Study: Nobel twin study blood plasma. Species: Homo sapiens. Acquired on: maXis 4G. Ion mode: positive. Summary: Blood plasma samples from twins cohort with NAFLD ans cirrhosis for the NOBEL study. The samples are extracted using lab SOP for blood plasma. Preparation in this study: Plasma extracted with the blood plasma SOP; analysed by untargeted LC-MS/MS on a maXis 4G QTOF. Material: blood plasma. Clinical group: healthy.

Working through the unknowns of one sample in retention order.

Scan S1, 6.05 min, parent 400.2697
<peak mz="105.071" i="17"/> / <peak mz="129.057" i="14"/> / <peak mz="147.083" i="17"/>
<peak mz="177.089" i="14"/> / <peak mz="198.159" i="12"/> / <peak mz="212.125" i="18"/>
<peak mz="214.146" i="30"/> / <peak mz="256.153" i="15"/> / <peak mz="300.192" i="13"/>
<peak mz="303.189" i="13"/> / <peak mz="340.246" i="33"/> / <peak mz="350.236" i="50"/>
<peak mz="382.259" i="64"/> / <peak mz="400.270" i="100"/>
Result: Tentative composition C21H38NO6+.

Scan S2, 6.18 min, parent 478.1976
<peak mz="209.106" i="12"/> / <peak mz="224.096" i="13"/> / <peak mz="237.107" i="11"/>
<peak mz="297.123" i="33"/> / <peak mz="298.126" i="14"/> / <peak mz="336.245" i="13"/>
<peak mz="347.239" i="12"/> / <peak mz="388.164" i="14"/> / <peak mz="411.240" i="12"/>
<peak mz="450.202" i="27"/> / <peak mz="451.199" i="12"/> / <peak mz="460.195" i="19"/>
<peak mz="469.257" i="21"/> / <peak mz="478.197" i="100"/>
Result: Tentative composition C26H28N3O6+.

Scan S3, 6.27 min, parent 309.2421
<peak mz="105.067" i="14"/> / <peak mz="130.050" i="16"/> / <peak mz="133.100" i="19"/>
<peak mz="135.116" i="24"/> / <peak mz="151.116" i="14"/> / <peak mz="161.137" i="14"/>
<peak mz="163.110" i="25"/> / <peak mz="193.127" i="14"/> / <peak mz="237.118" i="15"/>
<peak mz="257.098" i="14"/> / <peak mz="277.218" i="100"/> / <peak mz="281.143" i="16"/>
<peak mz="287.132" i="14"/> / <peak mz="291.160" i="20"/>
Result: Tentative composition C19H33O3+. Some main peaks are unassigned, so the spectrum may be mixed.

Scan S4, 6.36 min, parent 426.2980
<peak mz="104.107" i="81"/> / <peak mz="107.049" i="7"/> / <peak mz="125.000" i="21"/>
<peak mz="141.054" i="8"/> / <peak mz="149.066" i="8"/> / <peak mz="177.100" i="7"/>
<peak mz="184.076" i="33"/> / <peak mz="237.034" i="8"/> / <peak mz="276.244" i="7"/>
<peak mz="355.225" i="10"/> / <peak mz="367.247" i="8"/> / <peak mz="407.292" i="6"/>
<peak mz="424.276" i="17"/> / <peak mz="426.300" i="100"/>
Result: Tentatively the lipid LPC O-12:0 (C20H44NO6P, [M+H]+). (p = 0.61).
Annotated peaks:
- 426.300 precursor
- 355.225 C16H36O6P+ loss of C4H9N
- 141.054 C7H9O3+
- 125.000 C2H6O4P+
- 107.049 C7H7O+
- 104.107 C5H14NO+

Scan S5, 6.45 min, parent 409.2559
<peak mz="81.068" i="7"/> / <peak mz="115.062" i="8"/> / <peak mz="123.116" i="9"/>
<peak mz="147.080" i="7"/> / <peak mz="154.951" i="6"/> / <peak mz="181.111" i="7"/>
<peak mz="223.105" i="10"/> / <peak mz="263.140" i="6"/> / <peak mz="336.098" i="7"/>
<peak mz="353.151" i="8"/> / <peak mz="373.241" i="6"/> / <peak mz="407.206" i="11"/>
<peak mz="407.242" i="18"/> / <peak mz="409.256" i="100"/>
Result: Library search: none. Formula: undetermined.

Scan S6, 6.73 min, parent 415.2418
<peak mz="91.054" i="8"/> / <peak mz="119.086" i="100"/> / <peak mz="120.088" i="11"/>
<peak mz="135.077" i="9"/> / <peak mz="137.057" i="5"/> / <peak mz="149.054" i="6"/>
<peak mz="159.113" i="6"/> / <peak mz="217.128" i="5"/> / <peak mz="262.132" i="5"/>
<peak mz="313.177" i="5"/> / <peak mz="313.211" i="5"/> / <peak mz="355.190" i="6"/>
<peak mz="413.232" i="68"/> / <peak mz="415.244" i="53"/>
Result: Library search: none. Formula: undetermined. Low-mass fragments fit 159.113 C7H15N2O2+, 119.086 C9H11+, 91.054 C7H7+.

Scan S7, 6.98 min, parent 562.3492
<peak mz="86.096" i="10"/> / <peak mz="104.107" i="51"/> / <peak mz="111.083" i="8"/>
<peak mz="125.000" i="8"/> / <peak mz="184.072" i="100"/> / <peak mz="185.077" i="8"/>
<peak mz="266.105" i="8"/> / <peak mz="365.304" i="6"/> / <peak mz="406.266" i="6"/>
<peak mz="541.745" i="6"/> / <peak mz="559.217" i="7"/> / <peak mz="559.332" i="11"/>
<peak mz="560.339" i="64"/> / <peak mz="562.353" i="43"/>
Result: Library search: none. Formula: undetermined. Low-mass fragments fit 104.107 C5H14NO+, 86.096 C5H12N+. Possible markers: 104.107 (choline).

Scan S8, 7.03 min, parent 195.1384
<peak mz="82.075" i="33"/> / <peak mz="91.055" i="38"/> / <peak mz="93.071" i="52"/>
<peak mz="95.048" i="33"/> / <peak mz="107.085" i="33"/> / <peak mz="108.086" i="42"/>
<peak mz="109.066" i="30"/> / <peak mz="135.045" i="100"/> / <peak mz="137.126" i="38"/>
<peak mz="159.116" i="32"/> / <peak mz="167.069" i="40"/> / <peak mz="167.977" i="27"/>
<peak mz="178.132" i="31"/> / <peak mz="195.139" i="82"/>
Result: Ion formula C12H19O2+; adduct and structure open.

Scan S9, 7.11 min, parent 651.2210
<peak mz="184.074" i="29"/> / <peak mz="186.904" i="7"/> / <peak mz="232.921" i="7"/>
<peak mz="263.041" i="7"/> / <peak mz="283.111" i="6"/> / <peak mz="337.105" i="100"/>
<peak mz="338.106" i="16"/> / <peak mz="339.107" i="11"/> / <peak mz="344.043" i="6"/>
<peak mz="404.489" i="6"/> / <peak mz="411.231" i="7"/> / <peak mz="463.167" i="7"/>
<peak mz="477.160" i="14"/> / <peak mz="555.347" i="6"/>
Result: Tentative composition C36H36NaO10+. (p = 0.79).
Annotated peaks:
- 463.167 C34H23O2+ loss of C2H13NaO8
- 411.231 C29H31O2+
- 337.105 C18H18NaO5+
- 283.111 C21H15O+

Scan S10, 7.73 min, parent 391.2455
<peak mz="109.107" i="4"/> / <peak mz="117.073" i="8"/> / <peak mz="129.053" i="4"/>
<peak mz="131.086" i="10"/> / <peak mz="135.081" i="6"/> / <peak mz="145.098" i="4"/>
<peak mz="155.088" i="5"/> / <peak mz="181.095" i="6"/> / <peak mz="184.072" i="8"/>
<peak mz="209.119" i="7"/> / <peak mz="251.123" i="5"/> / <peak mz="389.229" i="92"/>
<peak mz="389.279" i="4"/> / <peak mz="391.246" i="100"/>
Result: Tentative composition C21H36NaO5+.

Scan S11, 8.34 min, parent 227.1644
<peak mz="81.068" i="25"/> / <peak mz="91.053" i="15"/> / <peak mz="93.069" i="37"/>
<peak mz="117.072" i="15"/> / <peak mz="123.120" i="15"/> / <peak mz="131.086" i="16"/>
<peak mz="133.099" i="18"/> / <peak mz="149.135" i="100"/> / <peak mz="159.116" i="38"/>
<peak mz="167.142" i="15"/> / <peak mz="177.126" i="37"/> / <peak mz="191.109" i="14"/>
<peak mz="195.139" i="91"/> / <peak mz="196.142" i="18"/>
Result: Ion formula C13H23O3+; adduct and structure open.

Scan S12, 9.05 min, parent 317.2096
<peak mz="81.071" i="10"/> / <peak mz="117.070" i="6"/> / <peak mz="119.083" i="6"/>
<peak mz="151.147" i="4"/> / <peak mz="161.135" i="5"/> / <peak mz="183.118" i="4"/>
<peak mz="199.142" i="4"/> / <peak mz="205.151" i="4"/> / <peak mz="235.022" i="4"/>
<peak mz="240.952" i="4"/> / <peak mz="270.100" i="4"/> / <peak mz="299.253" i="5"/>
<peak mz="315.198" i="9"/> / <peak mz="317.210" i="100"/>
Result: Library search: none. Formula: undetermined. Low-mass fragments fit 117.070 C9H9+.

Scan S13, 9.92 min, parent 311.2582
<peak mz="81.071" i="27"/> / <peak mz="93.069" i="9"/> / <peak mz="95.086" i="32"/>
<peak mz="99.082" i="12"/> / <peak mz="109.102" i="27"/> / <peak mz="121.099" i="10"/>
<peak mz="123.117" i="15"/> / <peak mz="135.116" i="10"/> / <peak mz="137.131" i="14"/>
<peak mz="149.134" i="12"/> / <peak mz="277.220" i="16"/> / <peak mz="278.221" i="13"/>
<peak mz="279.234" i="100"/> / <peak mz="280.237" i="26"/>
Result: C19H35O3+; most likely C19H34O3 as [M+H]+. No structure assigned.

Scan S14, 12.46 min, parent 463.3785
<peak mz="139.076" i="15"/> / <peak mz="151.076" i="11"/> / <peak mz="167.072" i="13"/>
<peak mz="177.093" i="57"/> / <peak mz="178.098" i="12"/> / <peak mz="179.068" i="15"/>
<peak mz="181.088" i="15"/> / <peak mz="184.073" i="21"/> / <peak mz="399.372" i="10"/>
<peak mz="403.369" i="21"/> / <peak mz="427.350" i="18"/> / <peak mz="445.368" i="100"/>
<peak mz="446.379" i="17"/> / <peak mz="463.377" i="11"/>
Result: C29H51O4+; most likely C29H50O4 as [M+H]+. No structure assigned.

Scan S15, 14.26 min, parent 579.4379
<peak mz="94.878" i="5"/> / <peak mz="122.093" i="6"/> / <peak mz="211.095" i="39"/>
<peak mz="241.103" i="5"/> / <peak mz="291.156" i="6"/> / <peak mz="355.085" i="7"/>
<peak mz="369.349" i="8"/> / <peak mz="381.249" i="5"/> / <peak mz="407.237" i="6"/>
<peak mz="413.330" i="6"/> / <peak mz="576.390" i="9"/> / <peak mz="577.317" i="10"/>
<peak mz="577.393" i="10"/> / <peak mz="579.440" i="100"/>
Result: Tentative composition C36H60NaO4+.

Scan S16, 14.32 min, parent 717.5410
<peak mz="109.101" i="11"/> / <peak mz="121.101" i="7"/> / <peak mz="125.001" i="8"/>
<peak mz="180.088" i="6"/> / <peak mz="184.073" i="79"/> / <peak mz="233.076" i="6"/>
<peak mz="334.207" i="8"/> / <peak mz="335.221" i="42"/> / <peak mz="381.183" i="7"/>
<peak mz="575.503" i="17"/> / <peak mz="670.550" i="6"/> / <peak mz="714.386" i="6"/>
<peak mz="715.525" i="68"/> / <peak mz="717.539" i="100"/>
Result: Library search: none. Formula: undetermined. Low-mass fragments fit 121.101 C9H13+, 109.101 C8H13+.
